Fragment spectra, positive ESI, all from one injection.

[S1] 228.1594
VS, over 60%: 114.0912 [C6H12NO+ loss of C6H10O2]. S, 25 to 60%: 142.0861 [C7H12NO2+ loss of C5H10O]. M, 5 to 25%: 58.0653 [C3H8N+ loss of C9H14O3]; 81.0698 [C6H9+ loss of C6H13NO3]; 86.0963 [C5H12N+ loss of C7H10O3]; 109.0283 [C6H5O2+ loss of C6H17NO]; 115.0946; 116.1068 [C6H14NO+ loss of C6H8O2]; 123.1165 [C9H15+ loss of C3H7NO3]; 150.0909 [C9H12NO+ loss of C3H10O2].
Best ion formula, uncertain: C12H22NO3+. Eluted at 2.6 min.

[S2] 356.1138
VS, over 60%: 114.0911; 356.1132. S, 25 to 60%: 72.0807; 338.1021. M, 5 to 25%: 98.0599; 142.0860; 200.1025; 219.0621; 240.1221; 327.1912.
Fragments with one fitting formula: 142.0860 C7H12NO2+, 114.0911 C6H12NO+, 98.0599 C5H8NO+, 72.0807 C4H10N+. Eluted at 2.7 min.

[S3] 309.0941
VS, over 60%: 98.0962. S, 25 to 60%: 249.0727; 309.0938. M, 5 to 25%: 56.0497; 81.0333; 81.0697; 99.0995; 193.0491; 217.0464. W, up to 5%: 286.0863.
Ion C13H18NaO7+, likely [M+Na]+ of C13H18O7; structure open. Eluted at 2.7 min.

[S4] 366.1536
VS, over 60%: 151.0386 [C8H7O3+]; 303.0855 [C16H15O6+ loss of C2H9NO]; 321.0961 [C16H17O7+ loss of C2H7N]. M, 5 to 25%: 165.0543 [C9H9O3+]; 177.0541 [C10H9O3+ loss of C8H15NO4]; 195.0648 [C10H11O4+ loss of C8H13NO3]; 207.0647 [C11H11O4+ loss of C7H13NO3]; 254.9923; 304.0885; 348.1151.
Ion C18H24NO7+, likely [M+NH4]+ of C18H20O7; structure open. Eluted at 2.7 min.

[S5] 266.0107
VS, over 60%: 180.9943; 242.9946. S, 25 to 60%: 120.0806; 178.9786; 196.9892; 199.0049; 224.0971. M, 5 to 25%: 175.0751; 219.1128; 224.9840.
Likely iron adduct ion: FeC10H12NO4+. Eluted at 2.6 min.

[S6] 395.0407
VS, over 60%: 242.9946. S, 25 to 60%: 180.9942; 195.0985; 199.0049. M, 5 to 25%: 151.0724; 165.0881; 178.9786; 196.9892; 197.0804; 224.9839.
Likely iron adduct ion: FeC16H19O8+. Eluted at 2.7 min.

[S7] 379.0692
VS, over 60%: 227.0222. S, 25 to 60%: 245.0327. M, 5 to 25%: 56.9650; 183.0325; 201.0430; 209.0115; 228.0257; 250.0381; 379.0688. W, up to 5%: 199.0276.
Likely metal adduct ion. Eluted at 2.6 min.

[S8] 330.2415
VS, over 60%: 116.1068 [C6H14NO+]. S, 25 to 60%: 86.0962 [C5H12N+]; 123.1165 [C9H15+]; 128.1068 [C7H14NO+]; 185.1645. M, 5 to 25%: 72.0807 [C4H10N+]; 114.0911 [C6H12NO+]; 142.0860 [C7H12NO2+ loss of C14H20]; 156.1016 [C8H14NO2+ loss of C13H18]; 213.1593.
Best ion formula, uncertain: C21H32NO2+. Eluted at 2.6 min.

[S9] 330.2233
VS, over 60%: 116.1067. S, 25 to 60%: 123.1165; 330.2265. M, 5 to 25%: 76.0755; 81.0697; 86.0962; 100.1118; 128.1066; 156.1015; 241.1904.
Fragments with one fitting formula: 128.1066 C7H14NO+, 123.1165 C9H15+, 116.1067 C6H14NO+, 100.1118 C6H14N+, 86.0962 C5H12N+, 81.0697 C6H9+, 76.0755 C3H10NO+. Eluted at 2.7 min.

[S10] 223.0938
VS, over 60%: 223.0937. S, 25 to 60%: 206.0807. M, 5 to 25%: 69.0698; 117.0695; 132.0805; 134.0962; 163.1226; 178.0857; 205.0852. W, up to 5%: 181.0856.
Ion C10H16NaO4+, likely [M+Na]+ of C10H16O4; structure open. Eluted at 2.7 min.

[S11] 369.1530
VS, over 60%: 181.0855 [C10H13O3+ loss of C8H12O5]. S, 25 to 60%: 107.0489 [C7H7O+]; 115.0751 [C6H11O2+]; 135.0438 [C8H7O2+]. M, 5 to 25%: 55.0545 [C4H7+]; 79.0541 [C6H7+]; 81.0333 [C5H5O+]; 97.0647 [C6H9O+]; 153.0543 [C8H9O3+]; 163.0749 [C10H11O2+].
Ion C18H25O8+, likely [M+H]+ of C18H24O8; structure open. Eluted at 2.6 min.

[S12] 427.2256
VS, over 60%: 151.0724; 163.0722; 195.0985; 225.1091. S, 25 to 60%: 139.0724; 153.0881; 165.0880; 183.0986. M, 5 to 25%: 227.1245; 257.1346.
No annotation. Eluted at 2.7 min.

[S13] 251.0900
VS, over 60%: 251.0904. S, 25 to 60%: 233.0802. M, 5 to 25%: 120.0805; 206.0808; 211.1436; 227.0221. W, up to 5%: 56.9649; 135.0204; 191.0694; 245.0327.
Losses from the precursor: H2O to 233.0802, C2H4O2 to 191.0694. Fragments with one fitting formula: 120.0805 C8H10N+. Often a marker: 120.0805 (phenylalanine immonium); isomers are possible. Eluted at 2.7 min.

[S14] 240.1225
VS, over 60%: 114.0911 [C6H12NO+ loss of C6H6O3]; 115.0751 [C6H11O2+ loss of C6H7NO2]; 181.0856 [C10H13O3+ loss of C2H5NO]; 198.1122 [C10H16NO3+ loss of C2H2O]; 240.1225 [C12H18NO4+ (precursor)]. S, 25 to 60%: 58.0653 [C3H8N+ loss of C9H10O4]; 69.0698 [C5H9+ loss of C7H9NO4]; 97.0647 [C6H9O+ loss of C6H9NO3]; 137.0595 [C8H9O2+ loss of C4H9NO2]. M, 5 to 25%: 163.0750 [C10H11O2+ loss of C2H7NO2].
Ion C12H18NO4+, likely [M+H]+ of C12H17NO4; structure open. Eluted at 2.6 min.

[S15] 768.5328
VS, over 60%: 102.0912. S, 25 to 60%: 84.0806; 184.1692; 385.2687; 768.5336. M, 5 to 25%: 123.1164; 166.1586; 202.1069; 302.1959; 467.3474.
Fragments with one fitting formula: 166.1586 C11H20N+, 123.1164 C9H15+, 102.0912 C5H12NO+, 84.0806 C5H10N+. Often a marker: 84.0806 (lysine or pipecolate immonium); isomers are possible. Eluted at 2.6 min.

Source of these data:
Organism or sample type: Alternaria
MS platform: Q Exactive
Preparation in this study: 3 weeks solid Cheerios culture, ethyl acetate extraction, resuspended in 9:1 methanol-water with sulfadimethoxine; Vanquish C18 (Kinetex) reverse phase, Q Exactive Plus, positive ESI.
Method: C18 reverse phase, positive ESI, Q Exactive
Extract: ethyl acetate
Material: fungal culture extract
Time: 3 weeks
Project: Chemical and Genetic Fungal Diversity
